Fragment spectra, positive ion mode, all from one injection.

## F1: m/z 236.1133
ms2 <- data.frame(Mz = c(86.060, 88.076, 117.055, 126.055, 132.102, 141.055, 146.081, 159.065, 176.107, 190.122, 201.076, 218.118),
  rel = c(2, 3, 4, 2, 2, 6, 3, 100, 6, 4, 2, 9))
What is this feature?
[M+NH4]+ of C9H14O6, probably triacetin, CC(=O)OCC(COC(C)=O)OC(C)=O. Estimated probability 0.80. Elutes at 85 s.
Peaks:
- 141.055: C7H9O3+ loss of C2H9NO3
- 159.065: C7H11O4+ loss of C2H7NO2
Chance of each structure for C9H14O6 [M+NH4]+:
- triacetin, CC(=O)OCC(COC(C)=O)OC(C)=O 0.80
- 1,1-diacetyloxypropan-2-yl acetate, CC(=O)OC(C)C(OC(C)=O)OC(C)=O 0.04
- not listed 0.16

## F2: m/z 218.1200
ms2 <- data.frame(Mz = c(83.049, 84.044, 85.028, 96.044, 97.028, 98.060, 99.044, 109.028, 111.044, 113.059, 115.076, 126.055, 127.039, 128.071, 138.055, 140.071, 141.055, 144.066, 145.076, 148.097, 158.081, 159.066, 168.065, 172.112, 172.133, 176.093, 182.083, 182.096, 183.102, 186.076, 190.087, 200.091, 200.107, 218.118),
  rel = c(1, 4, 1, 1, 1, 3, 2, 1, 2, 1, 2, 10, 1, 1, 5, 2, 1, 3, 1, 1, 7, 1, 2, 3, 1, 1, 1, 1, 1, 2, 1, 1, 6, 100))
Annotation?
Tentative composition C13H16NO2+. Estimated probability 0.80. Elutes at 81 s.
Peaks:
- 83.049: C5H7O+ loss of C8H9NO
- 84.044: C4H6NO+ loss of C9H10O
- 85.028: C4H5O2+ loss of C9H11N
- 96.044: C5H6NO+ loss of C8H10O
- 97.028: C5H5O2+ loss of C8H11N
- 98.060: C5H8NO+ loss of C8H8O
- 99.044: C5H7O2+ loss of C8H9N
- 109.028: C6H5O2+ loss of C7H11N
- 111.044: C6H7O2+ loss of C7H9N
- 113.059: C6H9O2+ loss of C7H7N
- 115.076: C6H11O2+ loss of C7H5N
- 126.055: C6H8NO2+ loss of C7H8
- 128.071: C6H10NO2+ loss of C7H6
- 138.055: C7H8NO2+ loss of C6H8
- 140.071: C7H10NO2+ loss of C6H6
- 172.112: C12H14N+ loss of CH2O2
- 182.096: C13H12N+ loss of 2 H2O
- 190.087: C11H12NO2+ loss of C2H4
- 200.107: C13H14NO+ loss of H2O
- 218.118: C13H16NO2+ (precursor)

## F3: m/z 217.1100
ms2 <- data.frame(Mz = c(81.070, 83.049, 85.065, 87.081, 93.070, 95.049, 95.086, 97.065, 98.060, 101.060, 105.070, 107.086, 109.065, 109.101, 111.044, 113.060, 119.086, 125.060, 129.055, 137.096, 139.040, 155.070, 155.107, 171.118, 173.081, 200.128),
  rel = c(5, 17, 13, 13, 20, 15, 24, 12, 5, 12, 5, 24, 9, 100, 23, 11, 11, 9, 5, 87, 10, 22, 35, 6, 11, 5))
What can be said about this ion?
Fragments with one fitting formula: 171.118 C13H15+, 137.096 C9H13O+, 109.101 C8H13+, 109.065 C7H9O+, 107.086 C8H11+, 97.065 C6H9O+, 95.086 C7H11+, 95.049 C6H7O+, 93.070 C7H9+, 87.081 C5H11O+, 85.065 C5H9O+, 83.049 C5H7O+, 81.070 C6H9+. Elutes at 85 s.

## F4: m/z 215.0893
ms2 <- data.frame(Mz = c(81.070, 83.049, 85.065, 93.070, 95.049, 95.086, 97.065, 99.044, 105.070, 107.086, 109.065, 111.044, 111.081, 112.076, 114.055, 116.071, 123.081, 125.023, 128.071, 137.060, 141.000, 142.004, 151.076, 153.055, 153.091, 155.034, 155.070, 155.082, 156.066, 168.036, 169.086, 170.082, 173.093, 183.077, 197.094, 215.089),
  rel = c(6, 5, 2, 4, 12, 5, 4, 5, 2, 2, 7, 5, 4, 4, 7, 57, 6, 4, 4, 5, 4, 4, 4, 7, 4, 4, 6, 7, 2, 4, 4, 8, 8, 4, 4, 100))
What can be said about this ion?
Tentative composition C8H16NaO5+. Elutes at 72 s.

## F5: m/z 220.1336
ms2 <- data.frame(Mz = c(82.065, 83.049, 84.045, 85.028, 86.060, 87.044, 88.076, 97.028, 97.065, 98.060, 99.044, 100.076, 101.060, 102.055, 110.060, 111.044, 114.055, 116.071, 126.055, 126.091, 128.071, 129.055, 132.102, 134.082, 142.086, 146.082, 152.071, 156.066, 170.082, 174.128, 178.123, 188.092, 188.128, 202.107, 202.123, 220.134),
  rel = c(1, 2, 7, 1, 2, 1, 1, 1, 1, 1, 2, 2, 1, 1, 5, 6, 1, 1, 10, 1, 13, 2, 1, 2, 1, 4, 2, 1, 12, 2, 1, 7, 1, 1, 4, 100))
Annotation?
Ion C13H18NO2+, likely [M+H]+ of C13H17NO2; structure open. Estimated probability 0.79. Elutes at 75 s.
Peaks:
- 82.065: C5H8N+ loss of C8H10O2
- 83.049: C5H7O+ loss of C8H11NO
- 84.045: C4H6NO+ loss of C9H12O
- 85.028: C4H5O2+ loss of C9H13N
- 86.060: C4H8NO+ loss of C9H10O
- 87.044: C4H7O2+ loss of C9H11N
- 88.076: C4H10NO+ loss of C9H8O
- 97.028: C5H5O2+ loss of C8H13N
- 97.065: C6H9O+ loss of C7H9NO
- 98.060: C5H8NO+ loss of C8H10O
- 99.044: C5H7O2+ loss of C8H11N
- 100.076: C5H10NO+ loss of C8H8O
- 101.060: C5H9O2+ loss of C8H9N
- 102.055: C4H8NO2+ loss of C9H10
- 110.060: C6H8NO+ loss of C7H10O
- 111.044: C6H7O2+ loss of C7H11N
- 114.055: C5H8NO2+ loss of C8H10
- 116.071: C5H10NO2+ loss of C8H8
- 126.055: C6H8NO2+ loss of C7H10
- 126.091: C7H12NO+ loss of C6H6O
- 128.071: C6H10NO2+ loss of C7H8
- 132.102: C6H14NO2+ loss of C7H4
- 142.086: C7H12NO2+ loss of C6H6
- 152.071: C8H10NO2+ loss of C5H8
- 174.128: C12H16N+ loss of CH2O2
- 178.123: C11H16NO+ loss of C2H2O
- 202.123: C13H16NO+ loss of H2O
- 220.134: C13H18NO2+ (precursor)

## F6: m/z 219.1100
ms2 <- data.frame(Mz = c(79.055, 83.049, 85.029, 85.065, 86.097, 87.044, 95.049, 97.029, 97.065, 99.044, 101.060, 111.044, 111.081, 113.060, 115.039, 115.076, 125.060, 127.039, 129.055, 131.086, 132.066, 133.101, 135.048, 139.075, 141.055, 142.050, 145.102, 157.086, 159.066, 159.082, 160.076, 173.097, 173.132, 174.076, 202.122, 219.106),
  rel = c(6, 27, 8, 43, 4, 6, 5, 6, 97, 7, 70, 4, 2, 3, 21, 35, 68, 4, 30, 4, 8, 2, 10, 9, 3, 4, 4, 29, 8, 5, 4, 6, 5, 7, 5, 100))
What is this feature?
Fragments with one fitting formula: 159.066 C7H11O4+, 157.086 C8H13O3+, 132.066 C5H10NO3+, 125.060 C7H9O2+, 115.076 C6H11O2+, 101.060 C5H9O2+, 99.044 C5H7O2+, 97.065 C6H9O+, 97.029 C5H5O2+, 87.044 C4H7O2+, 85.065 C5H9O+, 85.029 C4H5O2+, 83.049 C5H7O+, 79.055 C6H7+. Elutes at 79 s.

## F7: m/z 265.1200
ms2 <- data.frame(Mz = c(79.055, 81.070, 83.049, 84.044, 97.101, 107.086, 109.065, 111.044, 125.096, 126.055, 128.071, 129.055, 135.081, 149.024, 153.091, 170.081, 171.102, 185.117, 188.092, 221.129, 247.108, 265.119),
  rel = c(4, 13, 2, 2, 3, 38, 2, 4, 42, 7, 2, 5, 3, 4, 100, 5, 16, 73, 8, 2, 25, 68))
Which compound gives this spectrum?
Tentative composition C13H17N2O4+. Estimated probability 0.60. Elutes at 73 s.
Peaks:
- 81.070: C6H9+ loss of C7H8N2O4
- 107.086: C8H11+ loss of C5H6N2O4
- 125.096: C8H13O+ loss of C5H4N2O3
- 126.055: C6H8NO2+ loss of C7H9NO2
- 129.055: C6H9O3+ loss of C7H8N2O
- 153.091: C9H13O2+ loss of C4H4N2O2
- 170.081: C8H12NO3+ loss of C5H5NO
- 171.102: C9H15O3+ loss of C4H2N2O
- 188.092: C8H14NO4+ loss of C5H3N
- 247.108: C13H15N2O3+ loss of H2O
- 265.119: C13H17N2O4+ (precursor)

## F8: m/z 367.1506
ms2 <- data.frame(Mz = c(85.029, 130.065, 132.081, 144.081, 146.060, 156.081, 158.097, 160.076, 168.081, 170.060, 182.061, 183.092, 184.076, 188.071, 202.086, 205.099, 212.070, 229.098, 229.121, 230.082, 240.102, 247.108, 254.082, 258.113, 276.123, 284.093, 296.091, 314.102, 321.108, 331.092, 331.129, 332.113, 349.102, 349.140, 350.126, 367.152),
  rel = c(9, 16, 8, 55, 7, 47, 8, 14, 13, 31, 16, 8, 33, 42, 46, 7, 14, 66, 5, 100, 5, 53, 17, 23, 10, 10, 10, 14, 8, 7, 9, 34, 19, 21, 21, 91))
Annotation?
Precursor loses H2O to 349.140, H2O + NH3 to 332.113. Candidate ion formulas, none certain: C17H23N2O7+ (score 0.92, explains 89%). The first would be C17H22N2O7 as [M+H]+. If C17H23N2O7+: fragment formulas: 349.140 C17H21N2O6+, 332.113 C17H18NO6+, 331.129 C17H19N2O5+, 321.108 C15H17N2O6+, 314.102 C17H16NO5+, 296.091 C17H14NO4+, 284.093 C16H14NO4+, 276.123 C15H18NO4+, 258.113 C15H16NO3+, 254.082 C15H12NO3+, 247.108 C13H15N2O3+, 240.102 C15H14NO2+, 230.082 C13H12NO3+, 229.098 C13H13N2O2+, 202.086 C12H12NO2+, 188.071 C11H10NO2+, 184.076 C12H10NO+, 183.092 C12H11N2+, 182.061 C12H8NO+, 170.060 C11H8NO+, 168.081 C12H10N+, 160.076 C10H10NO+, 158.097 C11H12N+, 156.081 C11H10N+, 146.060 C9H8NO+, 144.081 C10H10N+, 132.081 C9H10N+, 130.065 C9H8N+, 85.029 C4H5O2+. Elutes at 83 s.

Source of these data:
Source given for the study: environmental samples
Instrument: Q Exactive
Study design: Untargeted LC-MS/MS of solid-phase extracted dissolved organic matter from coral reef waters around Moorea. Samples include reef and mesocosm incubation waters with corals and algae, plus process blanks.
Setting: coral reef, Moorea
Extract: solid-phase extraction (PPL)
Material: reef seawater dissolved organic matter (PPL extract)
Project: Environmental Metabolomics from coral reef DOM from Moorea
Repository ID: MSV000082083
